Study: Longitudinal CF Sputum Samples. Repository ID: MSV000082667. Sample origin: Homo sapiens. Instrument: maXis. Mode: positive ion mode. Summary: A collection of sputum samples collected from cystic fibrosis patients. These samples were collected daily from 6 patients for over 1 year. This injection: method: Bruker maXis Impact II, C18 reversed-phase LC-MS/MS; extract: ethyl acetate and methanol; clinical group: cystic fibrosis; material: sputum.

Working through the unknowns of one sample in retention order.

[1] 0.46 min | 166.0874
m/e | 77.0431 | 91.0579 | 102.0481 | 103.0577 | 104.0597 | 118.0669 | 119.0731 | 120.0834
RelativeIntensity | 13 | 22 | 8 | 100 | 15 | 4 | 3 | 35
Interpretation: Best ion formula, uncertain: C9H12NO2+. Much of the strong signal is not assigned to this ion.

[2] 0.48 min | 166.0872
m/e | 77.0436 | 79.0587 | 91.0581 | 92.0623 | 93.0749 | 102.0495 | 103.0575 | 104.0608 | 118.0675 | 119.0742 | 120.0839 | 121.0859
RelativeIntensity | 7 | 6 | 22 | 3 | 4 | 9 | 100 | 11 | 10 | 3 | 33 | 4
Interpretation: Best ion formula, uncertain: C9H12NO2+. Much of the strong signal is not assigned to this ion.

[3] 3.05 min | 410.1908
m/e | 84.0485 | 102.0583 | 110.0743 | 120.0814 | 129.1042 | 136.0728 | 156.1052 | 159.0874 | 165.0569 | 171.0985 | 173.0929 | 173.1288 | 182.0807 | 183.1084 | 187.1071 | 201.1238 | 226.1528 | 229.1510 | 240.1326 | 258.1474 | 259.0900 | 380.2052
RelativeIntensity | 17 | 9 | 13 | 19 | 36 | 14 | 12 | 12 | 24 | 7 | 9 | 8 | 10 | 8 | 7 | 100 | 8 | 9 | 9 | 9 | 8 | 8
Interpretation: Likely formula C19H27N3O7 ([M+H]+, ion C19H28N3O7+).
Ranked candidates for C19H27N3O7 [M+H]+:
  Val-Glu-Tyr, CC(C)C(N)C(=O)NC(CCC(=O)O)C(=O)NC(Cc1ccc(O)cc1)C(=O)O: 14%
  Glu-Val-Tyr, CC(C)C(NC(=O)C(N)CCC(=O)O)C(=O)NC(Cc1ccc(O)cc1)C(=O)O: 13%
  Asp-Leu-Tyr, CC(C)CC(NC(=O)C(N)CC(=O)O)C(=O)NC(Cc1ccc(O)cc1)C(=O)O: 7%
  none of these: 66%
Peak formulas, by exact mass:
  120.0814: C8H10N+
  165.0569: C12H7N+•
  173.1288: C8H17N2O2+
  182.0807: C9H12NO3+
  187.1071: C8H15N2O3+
  201.1238: C9H17N2O3+
  240.1326: C11H18N3O3+
  258.1474: C16H20NO2+

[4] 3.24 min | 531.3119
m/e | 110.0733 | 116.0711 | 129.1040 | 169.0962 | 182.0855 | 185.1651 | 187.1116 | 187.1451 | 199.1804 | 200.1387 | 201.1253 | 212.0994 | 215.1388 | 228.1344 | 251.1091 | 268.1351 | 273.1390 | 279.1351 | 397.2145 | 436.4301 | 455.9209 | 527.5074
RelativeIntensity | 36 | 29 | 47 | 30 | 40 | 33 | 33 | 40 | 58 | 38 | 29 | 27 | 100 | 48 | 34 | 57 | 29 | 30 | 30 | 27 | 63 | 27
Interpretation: Small ions: 116.0711 C5H10NO2+.

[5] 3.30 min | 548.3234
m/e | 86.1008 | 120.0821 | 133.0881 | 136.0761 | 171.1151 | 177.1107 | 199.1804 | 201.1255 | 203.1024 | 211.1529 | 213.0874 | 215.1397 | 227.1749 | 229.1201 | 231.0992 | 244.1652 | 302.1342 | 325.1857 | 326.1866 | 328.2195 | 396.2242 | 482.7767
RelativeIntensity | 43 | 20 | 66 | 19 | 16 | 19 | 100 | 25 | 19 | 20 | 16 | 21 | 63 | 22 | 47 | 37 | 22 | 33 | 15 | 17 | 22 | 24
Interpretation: Small ions: 136.0761 C8H10NO+. Often a marker: 136.0761 (tyrosine immonium); isomers are possible.

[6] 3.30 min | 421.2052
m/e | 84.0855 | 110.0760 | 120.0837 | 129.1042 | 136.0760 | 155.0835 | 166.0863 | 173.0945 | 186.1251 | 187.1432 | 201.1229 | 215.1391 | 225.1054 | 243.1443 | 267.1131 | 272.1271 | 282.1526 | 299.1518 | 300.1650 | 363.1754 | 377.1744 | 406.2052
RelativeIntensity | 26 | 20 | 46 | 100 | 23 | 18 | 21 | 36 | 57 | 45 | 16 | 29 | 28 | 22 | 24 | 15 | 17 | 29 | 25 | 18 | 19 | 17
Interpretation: Small ions: 136.0760 C8H10NO+. Often a marker: 136.0760 (tyrosine immonium); isomers are possible.

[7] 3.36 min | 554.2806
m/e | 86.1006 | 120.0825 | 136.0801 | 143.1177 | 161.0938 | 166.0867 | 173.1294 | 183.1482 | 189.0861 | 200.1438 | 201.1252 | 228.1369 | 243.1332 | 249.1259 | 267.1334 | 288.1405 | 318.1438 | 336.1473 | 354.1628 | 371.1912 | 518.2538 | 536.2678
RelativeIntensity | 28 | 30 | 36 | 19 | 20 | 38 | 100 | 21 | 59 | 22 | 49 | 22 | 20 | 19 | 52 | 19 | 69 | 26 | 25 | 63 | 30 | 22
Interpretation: Best ion formula, uncertain: C25H40N5O9+.
Ranked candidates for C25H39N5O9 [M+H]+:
  CCC(C)C(NC(=O)C(N)CO)C(=O)NC(C(=O)NC(CO)C(=O)NC(Cc1ccccc1)C(=O)O)C(C)O (in silico): 5%
  CC(C)C(NC(=O)C(N)C(C)O)C(=O)NC(Cc1ccccc1)C(=O)NC(C(=O)NC(CO)C(=O)O)C(C)O (in silico): 4%
  CC(C)CC(NC(=O)C(CO)NC(=O)C(N)Cc1ccccc1)C(=O)NC(CO)C(=O)NC(C(=O)O)C(C)O: 3%
  none of these: 88%
Peak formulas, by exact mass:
  143.1177: C7H15N2O+
  161.0938: C9H11N3+•
  166.0867: C9H12NO2+
  183.1482: C10H19N2O+
  189.0861: C7H13N2O4+
  200.1438: C14H18N+
  201.1252: C12H15N3+•
  228.1369: C15H18NO+
  243.1332: C11H19N2O4+
  249.1259: C18H17O+
  267.1334: C13H19N2O4+
  288.1405: C8H22N3O8+
  318.1438: C16H20N3O4+
  371.1912: C16H27N4O6+
  536.2678: C25H38N5O8+ (H2O lost)

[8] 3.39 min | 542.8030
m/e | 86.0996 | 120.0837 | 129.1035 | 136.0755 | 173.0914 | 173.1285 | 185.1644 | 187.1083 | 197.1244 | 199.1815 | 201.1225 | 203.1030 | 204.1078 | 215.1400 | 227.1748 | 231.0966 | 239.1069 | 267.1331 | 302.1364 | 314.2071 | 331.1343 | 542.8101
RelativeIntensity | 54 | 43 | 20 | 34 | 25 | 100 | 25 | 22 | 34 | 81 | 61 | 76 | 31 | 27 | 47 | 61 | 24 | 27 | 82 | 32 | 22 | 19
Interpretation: Small ions: 173.0914 C7H13N2O3+, 136.0755 C8H10NO+. Often a marker: 136.0755 (tyrosine immonium); isomers are possible.

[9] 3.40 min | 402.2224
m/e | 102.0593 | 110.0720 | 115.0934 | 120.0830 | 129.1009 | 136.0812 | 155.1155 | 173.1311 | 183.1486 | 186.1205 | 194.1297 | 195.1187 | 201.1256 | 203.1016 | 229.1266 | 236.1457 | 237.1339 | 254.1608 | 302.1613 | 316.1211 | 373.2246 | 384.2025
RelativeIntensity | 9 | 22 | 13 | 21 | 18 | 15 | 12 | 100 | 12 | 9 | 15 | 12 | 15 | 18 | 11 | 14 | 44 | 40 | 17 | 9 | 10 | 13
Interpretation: Best ion formula, uncertain: C18H32N3O7+. This scan alone may not settle the call.
Peak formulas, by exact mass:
  129.1009: C6H13N2O+
  173.1311: C13H17+
  183.1486: C10H19N2O+
  194.1297: C12H18O2+•
  201.1256: C12H15N3+•
  203.1016: C8H15N2O4+
  237.1339: C10H21O6+
  254.1608: C13H22N2O3+•
  302.1613: C17H22N2O3+•

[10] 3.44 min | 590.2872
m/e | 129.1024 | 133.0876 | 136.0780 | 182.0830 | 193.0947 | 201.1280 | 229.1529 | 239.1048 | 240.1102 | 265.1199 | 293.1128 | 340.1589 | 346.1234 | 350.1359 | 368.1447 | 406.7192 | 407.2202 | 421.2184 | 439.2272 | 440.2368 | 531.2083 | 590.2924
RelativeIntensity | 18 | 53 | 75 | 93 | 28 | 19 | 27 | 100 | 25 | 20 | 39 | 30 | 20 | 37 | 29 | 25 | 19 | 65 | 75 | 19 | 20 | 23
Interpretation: Small ions: 129.1024 C6H13N2O+.

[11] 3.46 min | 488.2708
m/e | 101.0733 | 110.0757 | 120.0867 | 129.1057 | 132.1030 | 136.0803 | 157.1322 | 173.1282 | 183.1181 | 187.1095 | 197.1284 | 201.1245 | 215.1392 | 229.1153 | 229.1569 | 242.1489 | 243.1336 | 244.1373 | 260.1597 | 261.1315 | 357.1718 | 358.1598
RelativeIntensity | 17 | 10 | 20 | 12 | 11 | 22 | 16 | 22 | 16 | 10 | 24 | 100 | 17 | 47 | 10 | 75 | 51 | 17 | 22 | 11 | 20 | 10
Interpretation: Best ion formula, uncertain: C21H38N5O8+.
Ranked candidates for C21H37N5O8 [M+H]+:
  Gln-Leu-Asp-Leu, CC(C)CC(NC(=O)C(CC(=O)O)NC(=O)C(CC(C)C)NC(=O)C(N)CCC(N)=O)C(=O)O: 14%
  none of these: 86%
Peak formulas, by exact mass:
  173.1282: C8H17N2O2+
  197.1284: C10H17N2O2+
  201.1245: C12H15N3+•
  215.1392: C10H19N2O3+
  229.1153: C8H15N5O3+•
  242.1489: C11H20N3O3+
  243.1336: C11H19N2O4+
  260.1597: C11H22N3O4+
  261.1315: C12H21O6+
  358.1598: C15H24N3O7+

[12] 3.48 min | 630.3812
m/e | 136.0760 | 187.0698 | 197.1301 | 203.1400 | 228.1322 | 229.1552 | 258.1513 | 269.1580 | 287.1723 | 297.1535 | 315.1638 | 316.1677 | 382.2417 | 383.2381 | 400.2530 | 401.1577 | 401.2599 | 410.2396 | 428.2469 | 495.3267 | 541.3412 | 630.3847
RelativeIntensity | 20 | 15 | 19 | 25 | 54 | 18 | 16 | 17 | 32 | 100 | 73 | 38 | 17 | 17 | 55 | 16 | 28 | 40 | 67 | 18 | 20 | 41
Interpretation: Best ion formula, uncertain: C28H52N7O9+.
Peak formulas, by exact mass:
  136.0760: C8H10NO+
  228.1322: C8H16N6O2+•
  229.1552: C11H21N2O3+
  269.1580: C11H25O7+
  316.1677: C22H22NO+
  401.2599: C15H37N4O8+
  630.3847: precursor

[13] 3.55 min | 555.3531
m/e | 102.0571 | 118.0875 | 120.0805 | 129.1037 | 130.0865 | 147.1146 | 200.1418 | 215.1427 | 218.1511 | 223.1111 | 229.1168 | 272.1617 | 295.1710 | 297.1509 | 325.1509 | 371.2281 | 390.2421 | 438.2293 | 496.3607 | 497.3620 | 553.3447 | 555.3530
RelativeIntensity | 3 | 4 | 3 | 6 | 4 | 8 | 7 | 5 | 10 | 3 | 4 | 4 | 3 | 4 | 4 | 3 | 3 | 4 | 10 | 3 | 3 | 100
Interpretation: Small ions: 130.0865 C6H12NO2+, 120.0805 C8H10N+. Often a marker: 120.0805 (phenylalanine immonium); isomers are possible.

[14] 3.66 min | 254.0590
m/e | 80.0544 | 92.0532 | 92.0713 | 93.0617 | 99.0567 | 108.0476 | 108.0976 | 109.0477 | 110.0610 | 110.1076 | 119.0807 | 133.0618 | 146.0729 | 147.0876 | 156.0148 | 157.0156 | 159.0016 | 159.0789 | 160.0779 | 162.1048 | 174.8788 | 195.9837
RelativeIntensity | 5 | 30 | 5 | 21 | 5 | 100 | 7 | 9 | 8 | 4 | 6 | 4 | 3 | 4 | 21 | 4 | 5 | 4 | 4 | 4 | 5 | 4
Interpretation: Likely formula C10H11N3O3S ([M+H]+, ion C10H12N3O3S+).

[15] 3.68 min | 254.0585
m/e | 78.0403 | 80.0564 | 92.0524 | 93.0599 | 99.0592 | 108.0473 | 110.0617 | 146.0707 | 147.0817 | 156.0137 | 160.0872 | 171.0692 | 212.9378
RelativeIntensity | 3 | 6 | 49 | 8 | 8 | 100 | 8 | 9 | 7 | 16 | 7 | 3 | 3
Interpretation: Likely formula C10H11N3O3S ([M+H]+, ion C10H12N3O3S+).

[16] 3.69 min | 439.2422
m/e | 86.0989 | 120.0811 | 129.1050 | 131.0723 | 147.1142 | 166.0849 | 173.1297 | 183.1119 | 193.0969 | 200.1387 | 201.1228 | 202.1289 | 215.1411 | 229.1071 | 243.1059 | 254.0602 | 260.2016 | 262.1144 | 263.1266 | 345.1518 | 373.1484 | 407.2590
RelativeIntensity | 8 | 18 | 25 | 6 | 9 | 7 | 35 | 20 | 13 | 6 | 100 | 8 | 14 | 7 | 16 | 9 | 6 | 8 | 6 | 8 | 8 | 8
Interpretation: Best ion formula, uncertain: C22H35N2O7+. This scan alone may not settle the call.
Peak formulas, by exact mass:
  120.0811: C8H10N+
  166.0849: C9H12NO2+
  183.1119: C9H15N2O2+
  193.0969: C10H13N2O2+
  201.1228: C9H17N2O3+
  229.1071: C11H17O5+
  260.2016: C17H26NO+
  263.1266: C15H19O4+

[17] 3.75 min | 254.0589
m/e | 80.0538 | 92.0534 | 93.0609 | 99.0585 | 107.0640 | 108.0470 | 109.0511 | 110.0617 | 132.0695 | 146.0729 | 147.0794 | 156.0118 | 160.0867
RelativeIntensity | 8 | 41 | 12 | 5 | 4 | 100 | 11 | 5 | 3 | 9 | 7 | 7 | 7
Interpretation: Composition C10H12N3O3S+; not identified further.

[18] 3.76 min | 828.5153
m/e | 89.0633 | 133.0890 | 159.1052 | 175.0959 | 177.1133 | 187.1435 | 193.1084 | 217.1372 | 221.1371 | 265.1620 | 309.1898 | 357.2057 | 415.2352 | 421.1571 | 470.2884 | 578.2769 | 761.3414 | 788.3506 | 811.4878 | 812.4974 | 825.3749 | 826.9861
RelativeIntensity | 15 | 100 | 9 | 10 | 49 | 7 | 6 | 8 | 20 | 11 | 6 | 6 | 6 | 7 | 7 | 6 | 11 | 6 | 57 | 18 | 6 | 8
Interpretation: Best ion formula, uncertain: C36H78NO19+.
Peak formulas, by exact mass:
  175.0959: C8H15O4+
  177.1133: C11H15NO+•
  221.1371: C10H21O5+
  309.1898: C14H29O7+
  357.2057: C22H29O4+
  811.4878: C36H75O19+ (NH3 lost)

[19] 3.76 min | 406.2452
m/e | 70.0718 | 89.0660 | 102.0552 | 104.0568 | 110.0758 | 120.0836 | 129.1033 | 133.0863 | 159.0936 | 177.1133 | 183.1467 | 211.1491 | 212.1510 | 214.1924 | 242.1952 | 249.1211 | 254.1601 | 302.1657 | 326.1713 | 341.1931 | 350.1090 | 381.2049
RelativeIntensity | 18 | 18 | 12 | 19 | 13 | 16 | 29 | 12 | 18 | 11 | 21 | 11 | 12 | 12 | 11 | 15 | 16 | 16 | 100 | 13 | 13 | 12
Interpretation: Small ions: 133.0863 C6H13O3+, 102.0552 C4H8NO2+.

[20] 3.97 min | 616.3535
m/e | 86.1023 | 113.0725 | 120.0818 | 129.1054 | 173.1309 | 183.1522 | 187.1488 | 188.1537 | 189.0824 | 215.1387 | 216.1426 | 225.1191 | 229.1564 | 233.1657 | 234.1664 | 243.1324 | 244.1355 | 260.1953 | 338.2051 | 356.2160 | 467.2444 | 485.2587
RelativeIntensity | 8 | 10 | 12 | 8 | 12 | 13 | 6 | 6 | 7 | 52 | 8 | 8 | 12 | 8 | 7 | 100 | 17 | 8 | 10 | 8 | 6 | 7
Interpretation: Likely formula C28H49N5O10 ([M+H]+, ion C28H50N5O10+). This scan alone may not settle the call.
Peak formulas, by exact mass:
  215.1387: C10H19N2O3+
  225.1191: C6H17N4O5+
  229.1564: C14H19N3+•
  243.1324: C11H19N2O4+
  260.1953: C12H26N3O3+
  338.2051: C17H28N3O4+
  356.2160: C17H30N3O5+
  485.2587: C22H37N4O8+

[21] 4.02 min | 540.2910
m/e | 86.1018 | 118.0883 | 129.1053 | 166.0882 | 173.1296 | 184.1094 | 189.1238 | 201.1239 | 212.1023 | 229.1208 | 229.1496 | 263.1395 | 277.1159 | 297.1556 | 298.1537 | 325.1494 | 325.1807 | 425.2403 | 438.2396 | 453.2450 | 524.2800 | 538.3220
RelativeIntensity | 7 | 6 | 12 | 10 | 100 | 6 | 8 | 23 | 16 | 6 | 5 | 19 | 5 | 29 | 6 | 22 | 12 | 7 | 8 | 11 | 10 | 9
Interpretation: Ranked ion formulas (unconfirmed): C29H43NNaO7+ (76% of fragment height).

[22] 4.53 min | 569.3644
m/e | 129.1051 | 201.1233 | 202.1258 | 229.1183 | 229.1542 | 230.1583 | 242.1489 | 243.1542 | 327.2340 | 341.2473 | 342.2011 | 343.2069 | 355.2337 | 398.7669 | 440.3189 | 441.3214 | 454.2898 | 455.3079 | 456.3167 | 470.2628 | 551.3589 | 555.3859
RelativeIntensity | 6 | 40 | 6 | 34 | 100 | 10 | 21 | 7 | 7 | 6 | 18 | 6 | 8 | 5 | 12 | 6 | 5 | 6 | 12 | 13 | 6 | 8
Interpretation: Best ion formula, uncertain: C27H49N6O7+. This scan alone may not settle the call.
Peak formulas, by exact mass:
  201.1233: C9H17N2O3+
  229.1542: C11H21N2O3+
  242.1489: C11H20N3O3+
  327.2340: C11H31N6O5+
  341.2473: C23H33O2+
  342.2011: C16H28N3O5+
  355.2337: C17H31N4O4+
  454.2898: C23H40N3O6+
  456.3167: C22H42N5O5+
